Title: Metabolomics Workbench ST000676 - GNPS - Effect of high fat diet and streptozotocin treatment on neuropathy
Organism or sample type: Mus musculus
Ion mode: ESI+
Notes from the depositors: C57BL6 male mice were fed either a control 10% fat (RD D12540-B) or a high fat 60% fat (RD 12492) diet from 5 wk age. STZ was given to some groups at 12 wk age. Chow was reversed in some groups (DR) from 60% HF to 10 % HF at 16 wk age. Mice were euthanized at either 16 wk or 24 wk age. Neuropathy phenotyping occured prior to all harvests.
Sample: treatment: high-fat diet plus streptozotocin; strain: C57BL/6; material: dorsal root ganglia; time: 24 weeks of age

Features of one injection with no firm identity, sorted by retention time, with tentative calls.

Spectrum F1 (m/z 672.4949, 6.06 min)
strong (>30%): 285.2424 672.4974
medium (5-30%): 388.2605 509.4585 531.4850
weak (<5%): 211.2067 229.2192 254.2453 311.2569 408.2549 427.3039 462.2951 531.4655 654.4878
Peaks explained: 388.2605 C20H39NO4P+, 285.2424 C17H33O3+, 211.2067 C14H27O+. A weak lead: PE O-32:3, C37H70NO7P, [M+H]+. Estimated probability 0.66.

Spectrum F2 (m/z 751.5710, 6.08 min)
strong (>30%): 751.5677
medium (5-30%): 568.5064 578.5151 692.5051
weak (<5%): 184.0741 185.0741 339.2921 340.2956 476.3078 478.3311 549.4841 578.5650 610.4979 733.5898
Ion formula C41H81N2NaO6P+; adduct and structure open.

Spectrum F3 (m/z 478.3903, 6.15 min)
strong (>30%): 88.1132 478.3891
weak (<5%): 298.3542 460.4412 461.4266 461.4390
Ion formula C29H52NO4+; adduct and structure open. This scan alone may not settle the call.

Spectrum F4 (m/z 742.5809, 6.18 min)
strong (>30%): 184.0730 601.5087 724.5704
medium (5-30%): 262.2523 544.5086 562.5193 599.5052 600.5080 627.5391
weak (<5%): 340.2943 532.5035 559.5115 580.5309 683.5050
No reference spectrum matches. Formula: undetermined. Mass differences fit H2O to 724.5704, C6H12O6 to 562.5193.

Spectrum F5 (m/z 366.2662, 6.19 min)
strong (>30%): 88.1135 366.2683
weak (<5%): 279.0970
Ion formula probably C21H36NO4+. This scan alone may not settle the call.

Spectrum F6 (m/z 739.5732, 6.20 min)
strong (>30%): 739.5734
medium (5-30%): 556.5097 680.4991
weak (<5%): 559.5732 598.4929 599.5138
Ion C40H81N2NaO6P+, likely [M+Na]+ of C40H81N2O6P; structure open. Class: Sphingolipids. Estimated probability 0.88.

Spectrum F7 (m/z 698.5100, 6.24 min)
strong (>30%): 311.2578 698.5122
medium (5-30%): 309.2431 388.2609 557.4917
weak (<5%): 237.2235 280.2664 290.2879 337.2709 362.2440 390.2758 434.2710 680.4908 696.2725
A weak lead: PE O-34:4, C39H72NO7P, [M+H]+. Estimated probability 0.51.

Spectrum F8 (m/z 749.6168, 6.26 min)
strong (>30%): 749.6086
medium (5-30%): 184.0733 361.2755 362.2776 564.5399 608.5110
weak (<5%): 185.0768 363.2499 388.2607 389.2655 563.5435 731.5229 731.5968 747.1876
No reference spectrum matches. Ranked ion formulas (unconfirmed): C41H86N2O7P+ (80% of fragment height).

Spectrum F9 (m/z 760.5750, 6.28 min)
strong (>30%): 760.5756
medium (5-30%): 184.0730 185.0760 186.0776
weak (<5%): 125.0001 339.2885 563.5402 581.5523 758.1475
Probably PC 34:2, C42H80NO8P, as [M+H]+. What was isolated is the M+2 isotope of that ion. Estimated probability 0.89.

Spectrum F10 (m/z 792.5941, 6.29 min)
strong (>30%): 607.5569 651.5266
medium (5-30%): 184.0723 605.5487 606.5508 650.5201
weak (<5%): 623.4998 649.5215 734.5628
Ion formula probably C46H83NO7P+. This scan alone may not settle the call. Estimated probability 0.68.

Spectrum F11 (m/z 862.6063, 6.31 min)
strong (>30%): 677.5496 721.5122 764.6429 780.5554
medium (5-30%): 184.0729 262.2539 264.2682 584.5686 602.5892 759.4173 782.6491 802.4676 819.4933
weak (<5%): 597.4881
Lipid SHexCer 40:2;O2 (C46H87NO11S, [M+H]+); chains and positions are not fixed. This scan alone may not settle the call. Estimated probability 0.92.

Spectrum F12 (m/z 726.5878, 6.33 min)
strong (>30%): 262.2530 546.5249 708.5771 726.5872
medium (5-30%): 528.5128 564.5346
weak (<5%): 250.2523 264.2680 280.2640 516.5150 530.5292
A weak lead: HexCer 36:2;O2, C42H79NO8, [M+H]+. Estimated probability 0.63.

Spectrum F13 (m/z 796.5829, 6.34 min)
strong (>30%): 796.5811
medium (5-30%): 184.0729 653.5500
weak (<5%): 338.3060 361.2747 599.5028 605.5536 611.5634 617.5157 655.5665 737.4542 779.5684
Ion formula probably C45H83NO8P+. Estimated probability 0.72.

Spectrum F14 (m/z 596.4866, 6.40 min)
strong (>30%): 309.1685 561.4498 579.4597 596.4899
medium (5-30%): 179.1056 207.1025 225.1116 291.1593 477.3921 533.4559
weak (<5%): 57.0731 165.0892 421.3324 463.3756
Ion formula probably C35H66NO6+. Estimated probability 0.66.

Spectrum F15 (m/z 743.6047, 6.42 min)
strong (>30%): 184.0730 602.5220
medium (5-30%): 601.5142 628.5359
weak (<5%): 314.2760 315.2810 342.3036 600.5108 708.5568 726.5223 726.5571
Ion formula C42H84N2O6P+; adduct and structure open. This scan alone may not settle the call.

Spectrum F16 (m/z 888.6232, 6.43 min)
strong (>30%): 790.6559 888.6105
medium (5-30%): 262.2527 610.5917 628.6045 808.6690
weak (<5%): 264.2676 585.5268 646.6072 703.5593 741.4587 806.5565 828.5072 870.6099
A weak lead: SHexCer 42:3;O2, C48H89NO11S, [M+H]+. Estimated probability 0.99.

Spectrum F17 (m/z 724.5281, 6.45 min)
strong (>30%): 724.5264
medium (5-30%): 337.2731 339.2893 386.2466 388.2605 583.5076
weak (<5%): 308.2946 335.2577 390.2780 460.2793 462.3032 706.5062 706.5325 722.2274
Assigned ions: 583.5076 C39H67O3+, 388.2605 C20H39NO4P+, 339.2893 C21H39O3+, 337.2731 C21H37O3+. A weak lead: PE O-36:5, C41H74NO7P, [M+H]+. Estimated probability 0.64.

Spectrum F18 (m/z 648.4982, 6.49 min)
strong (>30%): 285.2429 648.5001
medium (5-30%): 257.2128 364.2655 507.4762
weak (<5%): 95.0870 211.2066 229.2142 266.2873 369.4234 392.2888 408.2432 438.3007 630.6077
Ion C35H71NO7P+, likely [M+H]+ of C35H70NO7P; structure open. Class: Glycerophospholipids. This scan alone may not settle the call. Estimated probability 0.90.

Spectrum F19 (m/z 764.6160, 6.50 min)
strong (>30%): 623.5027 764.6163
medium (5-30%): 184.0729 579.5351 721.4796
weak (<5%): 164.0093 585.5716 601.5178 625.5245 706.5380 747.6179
Fragments: 623.5027 C34H72O7P+, 184.0729 C5H15NO4P+. A weak lead: PC O-34:0;O, C42H86NO8P, [M+H]+. Estimated probability 0.62.

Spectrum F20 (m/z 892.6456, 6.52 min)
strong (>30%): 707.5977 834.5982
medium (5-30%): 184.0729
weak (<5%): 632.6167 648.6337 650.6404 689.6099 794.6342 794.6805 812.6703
Ion formula probably C48H92NO11S+. What was isolated is the M+2 isotope of that ion.

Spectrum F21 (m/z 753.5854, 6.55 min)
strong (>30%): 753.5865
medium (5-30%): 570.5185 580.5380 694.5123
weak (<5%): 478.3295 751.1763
Ion C41H83N2NaO6P+, likely [M+Na]+ of C41H83N2O6P; structure open. Class: Sphingolipids. Estimated probability 0.86.

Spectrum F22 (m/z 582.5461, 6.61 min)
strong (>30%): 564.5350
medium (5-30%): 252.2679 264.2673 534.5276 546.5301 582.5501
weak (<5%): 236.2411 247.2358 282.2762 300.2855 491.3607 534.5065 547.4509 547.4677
Ion C36H72NO4+, likely [M+H]+ of C36H71NO4; structure open. Class: Sphingolipids. This scan alone may not settle the call. Estimated probability 0.93.

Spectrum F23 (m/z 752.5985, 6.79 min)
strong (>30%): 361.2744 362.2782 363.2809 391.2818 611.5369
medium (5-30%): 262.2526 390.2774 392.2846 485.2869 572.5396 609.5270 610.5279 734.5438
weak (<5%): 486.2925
Probably HexCer 36:0;O2, C42H83NO8, as [M+Na]+. This scan alone may not settle the call. Estimated probability 0.70.

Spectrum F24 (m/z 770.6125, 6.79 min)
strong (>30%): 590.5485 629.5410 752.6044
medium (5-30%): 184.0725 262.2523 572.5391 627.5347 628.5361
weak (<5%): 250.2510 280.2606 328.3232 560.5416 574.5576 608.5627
Ion formula C44H84NO9+; adduct and structure open. Class: Sphingolipids. This scan alone may not settle the call. Estimated probability 0.95.

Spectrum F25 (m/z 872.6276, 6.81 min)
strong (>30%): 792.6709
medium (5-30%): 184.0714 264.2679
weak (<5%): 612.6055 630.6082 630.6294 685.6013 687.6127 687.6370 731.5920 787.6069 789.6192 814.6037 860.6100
Ion formula probably C48H90NO10S+. This ion alone may not settle the call. Estimated probability 0.71.

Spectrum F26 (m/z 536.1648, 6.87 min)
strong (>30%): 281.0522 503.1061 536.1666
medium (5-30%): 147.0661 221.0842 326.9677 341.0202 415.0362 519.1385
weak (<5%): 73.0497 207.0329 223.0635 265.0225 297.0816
Likely siloxane background ion. Estimated probability 0.95.

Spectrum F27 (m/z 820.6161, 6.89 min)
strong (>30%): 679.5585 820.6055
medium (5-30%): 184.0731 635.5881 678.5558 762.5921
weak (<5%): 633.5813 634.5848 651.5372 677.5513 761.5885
A weak lead: PC O-40:6, C48H86NO7P, [M+H]+. This scan alone may not settle the call. Estimated probability 0.66.

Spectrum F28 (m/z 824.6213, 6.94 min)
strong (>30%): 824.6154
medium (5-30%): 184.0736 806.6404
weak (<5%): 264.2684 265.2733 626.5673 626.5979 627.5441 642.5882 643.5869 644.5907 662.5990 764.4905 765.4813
Ion formula probably C47H87NO8P+. Estimated probability 0.82.

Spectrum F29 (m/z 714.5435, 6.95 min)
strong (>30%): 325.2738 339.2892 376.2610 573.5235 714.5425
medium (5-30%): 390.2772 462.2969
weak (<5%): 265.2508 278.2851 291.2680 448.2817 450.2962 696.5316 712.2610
Ion formula probably C40H77NO7P+.
